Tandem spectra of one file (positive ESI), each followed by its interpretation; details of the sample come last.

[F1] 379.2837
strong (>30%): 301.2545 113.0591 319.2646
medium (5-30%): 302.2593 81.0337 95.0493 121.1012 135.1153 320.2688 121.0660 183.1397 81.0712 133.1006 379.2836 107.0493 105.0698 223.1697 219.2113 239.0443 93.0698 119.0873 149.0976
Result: Ion C23H39O4+, likely [M+H]+ of C23H38O4; structure open. Retention 423 s.

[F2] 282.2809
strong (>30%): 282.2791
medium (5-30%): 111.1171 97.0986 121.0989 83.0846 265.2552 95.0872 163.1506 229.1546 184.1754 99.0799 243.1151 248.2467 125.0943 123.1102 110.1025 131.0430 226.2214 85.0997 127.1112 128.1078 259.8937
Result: Ion formula C18H36NO+; adduct and structure open. A better scan would help confirm this. Retention 429 s.

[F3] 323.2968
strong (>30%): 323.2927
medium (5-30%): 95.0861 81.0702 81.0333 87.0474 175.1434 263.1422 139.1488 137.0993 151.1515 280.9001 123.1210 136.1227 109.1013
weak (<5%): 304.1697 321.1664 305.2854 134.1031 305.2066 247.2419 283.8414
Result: Neutral losses: H2O to 305.2854. Small ions: 139.1488 C10H19+, 109.1013 C8H13+, 95.0861 C7H11+, 81.0702 C6H9+. Retention 430 s.

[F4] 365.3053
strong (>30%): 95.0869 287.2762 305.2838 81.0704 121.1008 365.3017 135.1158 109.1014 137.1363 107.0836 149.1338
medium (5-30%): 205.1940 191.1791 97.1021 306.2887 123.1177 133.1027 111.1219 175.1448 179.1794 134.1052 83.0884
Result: Ion formula C23H41O3+; adduct and structure open. A better scan would help confirm this. Retention 431 s.

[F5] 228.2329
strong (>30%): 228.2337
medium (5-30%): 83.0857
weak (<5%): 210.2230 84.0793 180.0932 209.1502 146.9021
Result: Neutral losses: H2O to 210.2230. Small ions: 83.0857 C6H11+. Retention 431 s.

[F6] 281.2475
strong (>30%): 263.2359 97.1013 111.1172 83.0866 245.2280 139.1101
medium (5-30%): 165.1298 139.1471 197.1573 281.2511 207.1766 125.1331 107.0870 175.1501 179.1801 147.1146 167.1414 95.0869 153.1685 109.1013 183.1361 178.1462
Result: Ion formula C18H33O2+; adduct and structure open. A better scan would help confirm this. Retention 434 s.

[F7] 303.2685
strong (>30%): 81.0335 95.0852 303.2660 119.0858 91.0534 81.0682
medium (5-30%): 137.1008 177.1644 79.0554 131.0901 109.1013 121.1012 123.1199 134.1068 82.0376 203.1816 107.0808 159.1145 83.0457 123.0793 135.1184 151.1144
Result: Ion formula C21H35O+; adduct and structure open. A better scan would help confirm this. Retention 434 s.

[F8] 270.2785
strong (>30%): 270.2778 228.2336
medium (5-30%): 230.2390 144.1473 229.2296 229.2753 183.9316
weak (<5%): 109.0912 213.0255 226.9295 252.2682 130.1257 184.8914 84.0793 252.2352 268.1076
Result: Ion formula C17H36NO+; adduct and structure open. A better scan would help confirm this. Retention 434 s.

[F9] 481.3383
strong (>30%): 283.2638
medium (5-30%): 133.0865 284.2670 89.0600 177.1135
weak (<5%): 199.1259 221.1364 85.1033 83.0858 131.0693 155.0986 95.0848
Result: Small ions: 89.0600 C4H9O2+. Possible markers: 89.0600 (polyethylene glycol unit). Retention 436 s.

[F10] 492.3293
strong (>30%): 283.2642 [C18H35O2+]
medium (5-30%): 284.2670 133.0852 89.0594
weak (<5%): 144.0767 210.1092 177.1116 188.1066 285.2682 284.1732 239.2308 455.2931 171.1371 362.2273
Result: Tentative composition C28H46NO6+. A better scan would help confirm this. Retention 437 s.

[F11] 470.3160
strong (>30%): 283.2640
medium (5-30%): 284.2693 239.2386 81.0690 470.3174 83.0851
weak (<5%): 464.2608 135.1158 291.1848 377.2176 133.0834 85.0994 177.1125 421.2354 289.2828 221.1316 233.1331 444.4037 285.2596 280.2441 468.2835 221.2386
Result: Small ions: 83.0851 C6H11+, 81.0690 C6H9+. Retention 439 s.

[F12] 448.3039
strong (>30%): 283.2621 [C18H35O2+ (C8H7NO3 lost)]
medium (5-30%): 98.9849 239.2367 [C16H31O+] 284.2682 89.0597 116.9981 183.1767 281.1551 188.1006 123.1210 182.0845 83.0865
weak (<5%): 166.0908 267.1786 97.0993 177.1166 257.1772 109.1008 319.2622 111.1173 165.0590 235.1174
Result: Tentative composition C26H42NO5+. A better scan would help confirm this. Retention 440 s.

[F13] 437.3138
strong (>30%): 283.2643 [C18H35O2+ (C10H6N2 lost)] 133.0860
medium (5-30%): 89.0596 284.2700 177.1127 98.9852 239.2367 [C16H31O+ (C12H10N2O lost)] 95.0853 [C7H11+]
weak (<5%): 116.9963 283.2256 134.0859 283.2056 109.1008 240.2443 285.2656 261.2533 131.0750 221.1301 80.0523 175.0976 393.2290 81.0680
Result: Tentative composition C28H41N2O2+. A better scan would help confirm this. Retention 440 s.

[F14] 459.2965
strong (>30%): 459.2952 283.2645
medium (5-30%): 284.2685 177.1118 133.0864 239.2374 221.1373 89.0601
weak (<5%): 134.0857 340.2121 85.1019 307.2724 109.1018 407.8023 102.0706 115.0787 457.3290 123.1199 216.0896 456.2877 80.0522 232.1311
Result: Tentative composition C28H40N2NaO2+. Another ion of the same compound would help confirm this. Retention 440 s.

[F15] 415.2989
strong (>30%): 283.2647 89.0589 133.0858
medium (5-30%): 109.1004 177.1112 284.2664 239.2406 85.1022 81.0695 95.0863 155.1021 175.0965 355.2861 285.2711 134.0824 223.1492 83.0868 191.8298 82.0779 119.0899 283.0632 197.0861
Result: Small ions: 109.1004 C8H13+, 95.0863 C7H11+, 89.0589 C4H9O2+, 81.0695 C6H9+. Possible markers: 89.0589 (polyethylene glycol unit). Retention 441 s.

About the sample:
Organism or sample type: Homo sapiens
Mass spectrometer: maXis impact HD
Preparation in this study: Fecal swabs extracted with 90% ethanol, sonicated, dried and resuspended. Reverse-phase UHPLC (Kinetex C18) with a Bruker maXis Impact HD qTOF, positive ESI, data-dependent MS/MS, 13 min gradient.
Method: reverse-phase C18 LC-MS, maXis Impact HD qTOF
Extract: 90% ethanol-water
Material: stool (fecal swab)
Project: American Gut Phase 1 - Metabolomics
Keywords: human, stool, fecal, metabolome
Repository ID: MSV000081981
